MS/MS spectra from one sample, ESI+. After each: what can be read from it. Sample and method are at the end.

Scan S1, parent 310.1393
> 50 % at m/z 84.0446 [C4H6NO+] 136.0758 [C8H10NO+ (C6H10N2O4 lost)] 182.0813 [C9H12NO3+ (C5H8N2O2 lost)] 247.1077 [C13H15N2O3+ (CH5NO2 lost)].
20–50 % at m/z 70.0655 [C4H8N+] 83.0606 [C4H7N2+] 84.0810 [C5H10N+] 86.0966 [C5H12N+] 165.0548 [C9H9O3+ (C5H11N3O2 lost)] 292.1289 [C14H18N3O4+ (H2O lost)] 293.1114.
5–20 % at m/z 72.0811 [C4H10N+] 74.0604 [C3H8NO+] 101.0710 [C4H9N2O+] 102.0551 [C4H8NO2+] 110.0714 [C5H8N3+] 116.0708 [C5H10NO2+ (C9H10N2O3 lost)] 126.0550 [C6H8NO2+ (C8H12N2O3 lost)] 129.1023 130.0864 [C6H12NO2+ (C8H8N2O3 lost)] 147.1129 [C6H15N2O2+ (C8H5NO3 lost)] 202.0863 [C12H12NO2+ (C2H8N2O3 lost)] 213.1236 [C10H17N2O3+ (C4H3NO2 lost)].
≤ 5 % at m/z 60.0449 [C2H6NO+] 98.0601 [C5H8NO+] 107.0491 [C7H7O+] 153.0661 [C7H9N2O2+ (C7H11NO3 lost)] 166.0609 246.1237 [C13H16N3O2+ (CH2O2 + H2O lost)].
What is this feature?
[M+H]+ of C14H19N3O5; a weak lead is Gln-Tyr, NC(=O)CCC(N)C(=O)NC(Cc1ccc(O)cc1)C(=O)O or something close to it. Likely class: Carboxylic acids and derivatives. Retention time: 0.5 min.
Ranked candidates for C14H19N3O5 [M+H]+: 0.69 Gln-Tyr, NC(=O)CCC(N)C(=O)NC(Cc1ccc(O)cc1)C(=O)O; 0.31 something else

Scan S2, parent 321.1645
> 50 % at m/z 70.0655 [C4H8N+] 86.0966 [C5H12N+] 267.1339 [C13H19N2O4+ (3 H2O lost)].
20–50 % at m/z 72.0811 [C4H10N+] 84.0810 [C5H10N+] 164.1072 [C10H14NO+ (C3H11NO6 lost)] 173.1287 [C8H17N2O2+ (C5H8O5 lost)] 175.1196 187.1442 [C9H19N2O2+ (C4H6O5 lost)] 200.1281 [C10H18NO3+ (C3H7NO4 lost)].
5–20 % at m/z 56.0501 [C3H6N+] 60.0561 74.0604 [C3H8NO+] 84.0446 [C4H6NO+] 96.0444 [C5H6NO+] 101.0710 [C4H9N2O+] 104.0529 110.0714 112.0871 116.0707 [C5H10NO2+] 120.0808 122.0602 [C7H8NO+ (C6H17NO6 lost)] 130.0864 [C6H12NO2+ (C7H13NO5 lost)] 145.0972 [C6H13N2O2+ (C7H12O5 lost)] 150.0585 154.0500 [C7H8NO3+ (C6H17NO4 lost)] 173.0923 [C7H13N2O3+ (C6H12O4 lost)] 189.1235 [C8H17N2O3+ (C5H8O4 lost)] 199.1080 [C9H15N2O3+ (C4H10O4 lost)] 201.1228 [C9H17N2O3+ (C4H8O4 lost)] 221.1285 [C12H17N2O2+ (CH8O5 lost)] 239.1386 [C12H19N2O3+ (CH6O4 lost)] 268.1371 285.1437 [C13H21N2O5+ (2 H2O lost)] 303.1550 [C13H23N2O6+ (H2O lost)] 305.1603.
What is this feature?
Ion C13H25N2O7+, likely [M+H]+ of C13H24N2O7; structure open. This scan alone may not settle the call. Retention time: 0.5 min.

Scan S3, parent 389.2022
> 50 % at m/z 72.0811 [C4H10N+] 86.0966 [C5H12N+].
20–50 % at m/z 84.0446 [C4H6NO+] 84.0810 [C5H10N+] 129.1023 130.0500 [C5H8NO3+] 147.0765 [C5H11N2O3+] 201.0871 [C8H13N2O4+ (C8H16N2O3 lost)].
5–20 % at m/z 70.0655 [C4H8N+] 90.0551 [C3H8NO2+] 101.0710 [C4H9N2O+] 102.0551 [C4H8NO2+] 110.0714 [C5H8N3+] 116.0707 [C5H10NO2+] 129.0661 [C5H9N2O2+] 130.0864 [C6H12NO2+] 131.1181 [C6H15N2O+] 143.1180 [C7H15N2O+] 147.1130 [C6H15N2O2+] 148.0606 [C5H10NO4+] 155.0816 [C7H11N2O2+] 157.1337 [C8H17N2O+] 171.1131 [C8H15N2O2+] 173.0922 [C7H13N2O3+] 183.1130 [C9H15N2O2+] 189.1234 [C8H17N2O3+] 196.1446 [C10H18N3O+ (C6H11NO6 lost)] 197.1288 [C10H17N2O2+ (C6H12N2O5 lost)] 201.1234 [C9H17N2O3+ (C7H12N2O4 lost)] 214.1548 [C10H20N3O2+ (C6H9NO5 lost)] 215.1394 [C10H19N2O3+ (C6H10N2O4 lost)] 225.1245 [C11H17N2O3+ (C5H12N2O4 lost)] 240.1347 [C11H18N3O3+ (C5H11NO4 lost)] 242.1501 [C11H20N3O3+ (C5H9NO4 lost)] 243.1337 [C11H19N2O4+ (C5H10N2O3 lost)] 259.0918 [C10H15N2O6+ (C6H14N2O lost)].
What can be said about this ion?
[M+H]+ of C16H28N4O7; a weak lead is Gln-Leu-Glu, CC(C)CC(NC(=O)C(N)CCC(N)=O)C(=O)NC(CCC(=O)O)C(=O)O or something close to it. This scan alone may not settle the call. Retention time: 0.5 min.
Ranked candidates for C16H28N4O7 [M+H]+: 0.33 Gln-Leu-Glu, CC(C)CC(NC(=O)C(N)CCC(N)=O)C(=O)NC(CCC(=O)O)C(=O)O; 0.03 Gln-Ile-Glu, CCC(C)C(NC(=O)C(N)CCC(N)=O)C(=O)NC(CCC(=O)O)C(=O)O; 0.64 something else

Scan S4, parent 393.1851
> 50 % at m/z 84.0810 [C5H10N+] 86.0966 [C5H12N+] 164.1072 [C10H14NO+] 339.1554 [C16H23N2O6+ (3 H2O lost)].
20–50 % at m/z 70.0655 [C4H8N+] 72.0811 [C4H10N+] 84.0446 [C4H6NO+] 102.0550 [C4H8NO2+] 104.0529 110.0715 120.0809 129.1022 130.0863 [C6H12NO2+] 147.1129 [C6H15N2O2+] 149.0236 [C8H5O3+] 150.0584 200.1277 [C10H18NO3+ (C6H11NO6 lost)] 217.0822 [C8H13N2O5+ (C8H16O4 lost)].
5–20 % at m/z 56.0500 [C3H6N+] 74.0604 [C3H8NO+] 81.0337 [C5H5O+] 87.0553 [C3H7N2O+] 88.0395 [C3H6NO2+] 116.0706 [C5H10NO2+] 133.0320 136.0759 [C8H10NO+] 150.0271 166.0531 [C11H6N2+•] 181.0607 [C8H9N2O3+] 182.1178 [C10H16NO2+] 199.0716 [C8H11N2O4+ (C8H18O5 lost)] 219.1500 [C13H19N2O+ (C3H10O8 lost)] 244.0939 [C11H16O6+•] 245.0763 [C9H13N2O6+ (C7H16O3 lost)] 340.1578 357.1662 [C16H25N2O7+ (2 H2O lost)].
Annotation?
Tentative composition C16H29N2O9+. This scan alone may not settle the call. Retention time: 0.5 min.

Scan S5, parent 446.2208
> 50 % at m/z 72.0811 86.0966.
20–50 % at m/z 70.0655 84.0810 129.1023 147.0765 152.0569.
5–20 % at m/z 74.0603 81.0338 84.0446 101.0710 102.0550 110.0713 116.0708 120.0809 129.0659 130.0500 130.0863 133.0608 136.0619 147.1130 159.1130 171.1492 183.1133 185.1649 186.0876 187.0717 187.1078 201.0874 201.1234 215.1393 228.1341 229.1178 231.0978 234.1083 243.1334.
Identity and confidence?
By mass alone: 159.1130 C7H15N2O2+, 147.1130 C6H15N2O2+, 147.0765 C5H11N2O3+, 136.0619 C5H6N5+, 130.0500 C5H8NO3+, 129.0659 C5H9N2O2+, 116.0708 C5H10NO2+, 110.0713 C5H8N3+, 102.0550 C4H8NO2+, 101.0710 C4H9N2O+, 86.0966 C5H12N+, 84.0810 C5H10N+, 84.0446 C4H6NO+, 81.0338 C5H5O+, 74.0603 C3H8NO+, 72.0811 C4H10N+, 70.0655 C4H8N+. Retention time: 0.5 min.

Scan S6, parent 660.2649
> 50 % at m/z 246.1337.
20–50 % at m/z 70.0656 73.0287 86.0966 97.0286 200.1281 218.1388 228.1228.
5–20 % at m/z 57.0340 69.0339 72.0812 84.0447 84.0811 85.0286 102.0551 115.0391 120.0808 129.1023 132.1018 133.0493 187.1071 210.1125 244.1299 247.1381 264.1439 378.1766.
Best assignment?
By mass alone: 115.0391 C5H7O3+, 102.0551 C4H8NO2+, 97.0286 C5H5O2+, 86.0966 C5H12N+, 85.0286 C4H5O2+, 84.0811 C5H10N+, 84.0447 C4H6NO+, 73.0287 C3H5O2+, 72.0812 C4H10N+, 70.0656 C4H8N+, 69.0339 C4H5O+, 57.0340 C3H5O+. Retention time: 0.5 min.

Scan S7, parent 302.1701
> 50 % at m/z 70.0655 [C4H8N+] 157.0974 [C7H13N2O2+ (C6H11NO3 lost)] 215.1394 [C10H19N2O3+ (C3H5NO2 lost)].
20–50 % at m/z 72.0811 [C4H10N+] 86.0966 [C5H12N+] 110.0714 [C5H8N3+ (C8H16O5 lost)] 185.0922 [C8H13N2O3+ (C5H11NO2 lost)].
5–20 % at m/z 60.0449 [C2H6NO+] 84.0810 [C5H10N+] 116.0707 [C5H10NO2+ (C8H14N2O3 lost)] 118.0863 [C5H12NO2+ (C8H12N2O3 lost)] 129.1023 183.1130 [C9H15N2O2+ (C4H9NO3 lost)] 200.1397 [C9H18N3O2+ (C4H6O3 lost)] 216.1427 302.1703 [precursor].
≤ 5 % at m/z 71.0688 84.0446 [C4H6NO+] 158.1026.
What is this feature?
[M+H]+ of C13H23N3O5; a weak lead is Ser-Pro-Val, CC(C)C(NC(=O)C1CCCN1C(=O)C(N)CO)C(=O)O or something close to it. Likely class: Carboxylic acids and derivatives. Retention time: 0.5 min.
Ranked candidates for C13H23N3O5 [M+H]+: 0.70 Ser-Pro-Val, CC(C)C(NC(=O)C1CCCN1C(=O)C(N)CO)C(=O)O; 0.30 something else

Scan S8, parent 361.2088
> 50 % at m/z 86.0966 [C5H12N+].
20–50 % at m/z 120.0657 187.1443 [C9H19N2O2+ (C6H10N2O4 lost)] 215.1394 [C10H19N2O3+ (C5H10N2O3 lost)].
5–20 % at m/z 70.0655 [C4H8N+] 72.0811 [C4H10N+] 74.0604 [C3H8NO+] 84.0446 [C4H6NO+] 84.0810 [C5H10N+] 101.0711 [C4H9N2O+] 102.0550 [C4H8NO2+] 110.0714 [C5H8N3+] 118.0863 [C5H12NO2+] 129.0659 [C5H9N2O2+] 129.1023 130.0501 [C5H8NO3+] 131.1180 [C6H15N2O+] 143.1180 [C7H15N2O+] 147.0765 [C5H11N2O3+] 148.0608 [C5H10NO4+] 166.0865 [C9H12NO2+ (C6H17N3O4 lost)] 196.1445 [C10H18N3O+ (C5H11NO5 lost)] 197.1287 [C10H17N2O2+ (C5H12N2O4 lost)] 200.1395 [C9H18N3O2+ (C6H11NO4 lost)] 201.1236 [C9H17N2O3+ (C6H12N2O3 lost)] 214.1551 [C10H20N3O2+ (C5H9NO4 lost)] 217.0822 [C8H13N2O5+ (C7H16N2O lost)] 225.1237 [C11H17N2O3+ (C4H12N2O3 lost)] 230.1141 [C9H16N3O4+ (C6H13NO2 lost)] 242.1500 [C11H20N3O3+ (C4H9NO3 lost)] 243.1332 [C11H19N2O4+ (C4H10N2O2 lost)] 343.1980 [C15H27N4O5+ (H2O lost)].
≤ 5 % at m/z 116.0707 [C5H10NO2+] 224.1396 [C11H18N3O2+ (C4H11NO4 lost)] 231.0974 [C9H15N2O5+ (C6H14N2O lost)] 326.1702 [C15H24N3O5+ (H2O + NH3 lost)].
Identity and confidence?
[M+H]+ of C15H28N4O6; a weak lead is Leu-Gln-Thr, CC(C)CC(N)C(=O)NC(CCC(N)=O)C(=O)NC(C(=O)O)C(C)O or something close to it. Retention time: 0.5 min.
Ranked candidates for C15H28N4O6 [M+H]+: 0.33 Leu-Gln-Thr, CC(C)CC(N)C(=O)NC(CCC(N)=O)C(=O)NC(C(=O)O)C(C)O; 0.05 Leu-Thr-Gln, CC(C)CC(N)C(=O)NC(C(=O)NC(CCC(N)=O)C(=O)O)C(C)O; 0.05 Ile-Gln-Thr, CCC(C)C(N)C(=O)NC(CCC(N)=O)C(=O)NC(C(=O)O)C(C)O; 0.57 something else

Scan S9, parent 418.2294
> 50 % at m/z 72.0811 [C4H10N+] 84.0810 [C5H10N+] 86.0966 [C5H12N+].
20–50 % at m/z 70.0655 [C4H8N+] 110.0714 [C5H8N3+].
5–20 % at m/z 74.0604 [C3H8NO+] 84.0446 [C4H6NO+] 101.0710 [C4H9N2O+] 102.0550 [C4H8NO2+] 116.0708 [C5H10NO2+] 118.0864 [C5H12NO2+] 120.0807 129.1023 130.0500 [C5H8NO3+] 130.0864 [C6H12NO2+] 133.0607 [C4H9N2O3+] 141.0661 [C6H9N2O2+] 143.1179 [C7H15N2O+] 147.0764 [C5H11N2O3+] 157.1337 [C8H17N2O+] 159.0767 [C6H11N2O3+] 166.0861 [C9H12NO2+] 171.1490 [C9H19N2O+] 173.0923 [C7H13N2O3+] 173.1286 [C8H17N2O2+] 183.1127 [C9H15N2O2+] 187.0718 [C7H11N2O4+] 187.1078 [C8H15N2O3+] 187.1442 [C9H19N2O2+] 201.0870 [C8H13N2O4+] 201.1237 [C9H17N2O3+] 203.1025 [C8H15N2O4+] 215.1393 [C10H19N2O3+] 217.1549 [C10H21N2O3+] 229.1178 [C10H17N2O4+ (C7H15N3O3 lost)] 231.0979 [C9H15N2O5+ (C8H17N3O2 lost)].
Which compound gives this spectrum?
Ion C17H32N5O7+, likely [M+H]+ of C17H31N5O7; structure open. This scan alone may not settle the call. Retention time: 0.5 min.
Ranked candidates for C17H31N5O7 [M+H]+: 0.10 CC(C)CC(NC(=O)C(CCC(N)=O)NC(=O)C(N)CO)C(=O)NC(C)C(=O)O (in silico); 0.90 something else

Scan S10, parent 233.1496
> 50 % at m/z 74.0603 [C3H8NO+ (C7H13NO3 lost)].
20–50 % at m/z 86.0966 [C5H12N+ (C5H9NO4 lost)] 132.1020 [C6H14NO2+ (C4H7NO2 lost)] 187.1442 [C9H19N2O2+ (CH2O2 lost)].
5–20 % at m/z 56.0500 [C3H6N+ (C7H15NO4 lost)] 101.0710 [C4H9N2O+ (C6H12O3 lost)] 215.1393 [C10H19N2O3+ (H2O lost)] 233.1497 [precursor].
Best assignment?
Ion C10H21N2O4+, likely [M+H]+ of C10H20N2O4; structure open. Likely class: Carboxylic acids and derivatives. Retention time: 0.5 min.
Ranked candidates for C10H20N2O4 [M+H]+: 0.30 Threonylleucine, CC(C)CC(NC(=O)C(N)C(C)O)C(=O)O; 0.10 Thr-Ile, CCC(C)C(NC(=O)C(N)C(C)O)C(=O)O; 0.60 something else

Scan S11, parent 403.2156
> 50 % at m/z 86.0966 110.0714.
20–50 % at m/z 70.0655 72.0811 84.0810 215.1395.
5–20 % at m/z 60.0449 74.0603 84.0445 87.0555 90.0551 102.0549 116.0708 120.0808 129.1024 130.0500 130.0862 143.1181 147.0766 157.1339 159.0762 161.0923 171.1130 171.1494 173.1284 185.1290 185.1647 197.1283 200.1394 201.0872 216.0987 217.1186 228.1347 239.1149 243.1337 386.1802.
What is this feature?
By mass alone: 161.0923 C6H13N2O3+, 159.0762 C6H11N2O3+, 157.1339 C8H17N2O+, 147.0766 C5H11N2O3+, 143.1181 C7H15N2O+, 130.0500 C5H8NO3+, 116.0708 C5H10NO2+, 110.0714 C5H8N3+, 102.0549 C4H8NO2+, 90.0551 C3H8NO2+, 87.0555 C3H7N2O+, 86.0966 C5H12N+, 84.0810 C5H10N+, 84.0445 C4H6NO+, 74.0603 C3H8NO+, 72.0811 C4H10N+, 70.0655 C4H8N+, 60.0449 C2H6NO+. Retention time: 0.6 min.

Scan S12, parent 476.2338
> 50 % at m/z 86.0966 [C5H12N+].
20–50 % at m/z 70.0655 [C4H8N+] 72.0811 [C4H10N+] 84.0810 [C5H10N+] 157.1338 [C8H17N2O+] 185.1286 [C9H17N2O2+].
5–20 % at m/z 60.0449 [C2H6NO+] 74.0604 [C3H8NO+] 84.0446 [C4H6NO+] 87.0554 [C3H7N2O+] 101.0710 [C4H9N2O+] 102.0551 [C4H8NO2+] 110.0715 [C5H8N3+] 116.0707 [C5H10NO2+] 118.0863 [C5H12NO2+] 129.0660 [C5H9N2O2+] 129.1023 141.0658 [C6H9N2O2+] 143.1178 [C7H15N2O+] 145.0609 [C5H9N2O3+] 147.0766 [C5H11N2O3+] 158.0923 [C6H12N3O2+] 159.0766 [C6H11N2O3+] 173.0925 [C7H13N2O3+] 173.1292 [C8H17N2O2+] 183.1131 [C9H15N2O2+] 185.1647 [C10H21N2O+] 186.0875 [C7H12N3O3+] 187.1442 [C9H19N2O2+] 201.1235 [C9H17N2O3+] 215.1398 [C10H19N2O3+] 217.0822 [C8H13N2O5+] 229.1186 [C10H17N2O4+] 230.1132 [C9H16N3O4+] 231.0967 245.0771 [C9H13N2O6+].
Which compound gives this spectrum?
Tentative composition C19H34N5O9+. This scan alone may not settle the call. Retention time: 0.6 min.

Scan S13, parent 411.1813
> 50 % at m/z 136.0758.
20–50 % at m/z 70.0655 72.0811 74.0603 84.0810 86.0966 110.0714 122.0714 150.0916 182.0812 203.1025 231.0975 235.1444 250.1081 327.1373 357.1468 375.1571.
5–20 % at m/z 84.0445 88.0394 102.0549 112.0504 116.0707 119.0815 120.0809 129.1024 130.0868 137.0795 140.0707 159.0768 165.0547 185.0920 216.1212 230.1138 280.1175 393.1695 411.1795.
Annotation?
By mass alone: 159.0768 C6H11N2O3+, 150.0916 C9H12NO+, 136.0758 C8H10NO+, 130.0868 C6H12NO2+, 122.0714 C6H8N3+, 119.0815 C4H11N2O2+, 116.0707 C5H10NO2+, 112.0504 C4H6N3O+, 102.0549 C4H8NO2+, 88.0394 C3H6NO2+, 86.0966 C5H12N+, 84.0810 C5H10N+, 84.0445 C4H6NO+, 74.0603 C3H8NO+, 72.0811 C4H10N+, 70.0655 C4H8N+. Retention time: 0.6 min.

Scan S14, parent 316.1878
> 50 % at m/z 70.0655 [C4H8N+] 86.0966 [C5H12N+] 200.1395 [C9H18N3O2+ (C5H8O3 lost)].
20–50 % at m/z 84.0810 [C5H10N+] 116.0707 [C5H10NO2+] 215.1394 [C10H19N2O3+ (C4H7NO2 lost)].
5–20 % at m/z 72.0811 [C4H10N+] 74.0604 [C3H8NO+] 75.0556 [C2H7N2O+] 84.0447 [C4H6NO+] 87.0555 [C3H7N2O+] 90.0551 [C3H8NO2+] 129.0660 [C5H9N2O2+ (C9H17NO3 lost)] 129.1024 130.0864 [C6H12NO2+ (C8H14N2O3 lost)] 141.1023 [C7H13N2O+ (C7H13NO4 lost)] 149.0599 [C9H9O2+ (C5H17N3O3 lost)] 155.1181 [C8H15N2O+ (C6H11NO4 lost)] 166.0865 [C9H12NO2+ (C5H14N2O3 lost)] 169.0610 [C7H9N2O3+ (C7H17NO2 lost)] 171.1129 [C8H15N2O2+ (C6H11NO3 lost)] 173.1287 [C8H17N2O2+ (C6H9NO3 lost)] 183.1130 [C9H15N2O2+ (C5H11NO3 lost)] 186.0876 [C7H12N3O3+ (C7H14O2 lost)] 199.1078 [C9H15N2O3+ (C5H11NO2 lost)] 201.1232 [C9H17N2O3+ (C5H9NO2 lost)] 203.1027 [C8H15N2O4+ (C6H11NO lost)] 228.1348 [C10H18N3O3+ (C4H8O2 lost)] 283.1284 316.1881 [precursor].
≤ 5 % at m/z 60.0449 [C2H6NO+] 110.0715 [C5H8N3+] 152.0345 [C7H6NO3+ (C7H20N2O2 lost)] 197.1287 [C10H17N2O2+ (C4H9NO3 lost)] 213.1236 [C10H17N2O3+ (C4H9NO2 lost)].
Which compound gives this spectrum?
Tentative composition C14H26N3O5+. Retention time: 0.6 min.

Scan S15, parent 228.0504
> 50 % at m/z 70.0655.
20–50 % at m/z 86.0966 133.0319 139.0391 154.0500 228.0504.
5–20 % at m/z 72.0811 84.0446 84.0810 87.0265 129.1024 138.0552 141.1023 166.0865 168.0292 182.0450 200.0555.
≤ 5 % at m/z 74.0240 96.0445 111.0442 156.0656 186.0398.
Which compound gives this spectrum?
Ion formula C9H10NO6+; adduct and structure open. Retention time: 0.6 min.

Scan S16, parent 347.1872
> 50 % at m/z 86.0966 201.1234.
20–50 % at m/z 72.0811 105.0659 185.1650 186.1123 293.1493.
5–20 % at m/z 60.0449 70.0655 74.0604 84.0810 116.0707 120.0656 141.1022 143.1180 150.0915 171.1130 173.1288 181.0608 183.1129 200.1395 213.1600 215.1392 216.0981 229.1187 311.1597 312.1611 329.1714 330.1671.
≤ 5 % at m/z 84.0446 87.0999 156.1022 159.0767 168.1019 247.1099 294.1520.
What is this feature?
By mass alone: 150.0915 C9H12NO+, 116.0707 C5H10NO2+, 105.0659 C3H9N2O2+, 86.0966 C5H12N+, 84.0810 C5H10N+, 74.0604 C3H8NO+, 72.0811 C4H10N+, 70.0655 C4H8N+, 60.0449 C2H6NO+. Retention time: 0.6 min.

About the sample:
Sample origin: Mus musculus
Mass spectrometer: Q Exactive
Study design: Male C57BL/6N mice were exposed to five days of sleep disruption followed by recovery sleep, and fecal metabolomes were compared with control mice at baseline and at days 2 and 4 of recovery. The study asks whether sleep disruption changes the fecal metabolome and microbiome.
Strain: C57BL/6N
Material: feces
Method: C18 UHPLC, Q Exactive, positive mode
Project: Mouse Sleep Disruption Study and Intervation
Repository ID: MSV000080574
